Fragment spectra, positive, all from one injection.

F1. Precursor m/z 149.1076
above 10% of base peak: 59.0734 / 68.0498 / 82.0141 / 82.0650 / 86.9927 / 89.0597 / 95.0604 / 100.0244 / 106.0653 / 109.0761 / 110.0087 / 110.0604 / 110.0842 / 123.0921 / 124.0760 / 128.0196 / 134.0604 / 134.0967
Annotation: Tentative composition C9H13N2+. A better scan would help confirm this. Some main peaks are unassigned, so the spectrum may be mixed. Observed at 1.2 min.

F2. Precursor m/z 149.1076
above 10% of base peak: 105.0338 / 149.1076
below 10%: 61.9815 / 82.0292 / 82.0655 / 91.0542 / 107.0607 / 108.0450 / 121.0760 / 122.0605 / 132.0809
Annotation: Tentative composition C9H13N2+. Observed at 1.2 min.

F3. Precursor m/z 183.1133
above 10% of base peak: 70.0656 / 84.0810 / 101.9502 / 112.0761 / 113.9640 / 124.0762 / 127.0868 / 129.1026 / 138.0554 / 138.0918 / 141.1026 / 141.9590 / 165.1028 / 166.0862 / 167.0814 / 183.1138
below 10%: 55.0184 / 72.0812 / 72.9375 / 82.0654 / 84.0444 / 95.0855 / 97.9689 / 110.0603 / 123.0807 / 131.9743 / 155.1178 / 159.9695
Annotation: The ion is C9H15N2O2+. A better scan would help confirm this. Confidence 0.96. Observed at 1.2 min.
Assigned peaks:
  m/z 183.1138 C9H15N2O2+ precursor
  m/z 167.0814 C8H11N2O2+ (CH4 lost)
  m/z 166.0862 C9H12NO2+ (NH3 lost)
  m/z 165.1028 C9H13N2O+ (H2O lost)
  m/z 155.1178 C8H15N2O+ (CO lost)
  m/z 141.1026 C7H13N2O+ (C2H2O lost)
  m/z 138.0918 C8H12NO+ (CH3NO lost)
  m/z 138.0554 C7H8NO2+ (C2H7N lost)
  m/z 129.1026 C6H13N2O+ (C3H2O lost)
  m/z 127.0868 C6H11N2O+ (C3H4O lost)
  m/z 124.0762 C7H10NO+ (C2H5NO lost)
  m/z 123.0807 C8H11O+ (CH4N2O lost)
  m/z 112.0761 C6H10NO+ (C3H5NO lost)
  m/z 110.0603 C6H8NO+ (C3H7NO lost)
  m/z 95.0855 C7H11+ (C2H4N2O2 lost)
  m/z 84.0810 C5H10N+ (C4H5NO2 lost)
  m/z 84.0444 C4H6NO+ (C5H9NO lost)
  m/z 72.0812 C4H10N+
  m/z 70.0656 C4H8N+

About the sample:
Species: Homo sapiens
Acquired on: Q Exactive
Preparation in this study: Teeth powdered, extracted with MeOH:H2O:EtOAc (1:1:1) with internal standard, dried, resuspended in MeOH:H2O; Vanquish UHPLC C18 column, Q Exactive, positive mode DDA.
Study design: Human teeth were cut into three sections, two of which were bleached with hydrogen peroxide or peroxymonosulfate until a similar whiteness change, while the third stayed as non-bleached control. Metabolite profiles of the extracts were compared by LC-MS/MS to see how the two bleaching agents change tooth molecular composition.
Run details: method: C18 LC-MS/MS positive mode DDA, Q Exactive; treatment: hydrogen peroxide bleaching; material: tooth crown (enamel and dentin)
Title: phase 3 300 human teeth samples
MassIVE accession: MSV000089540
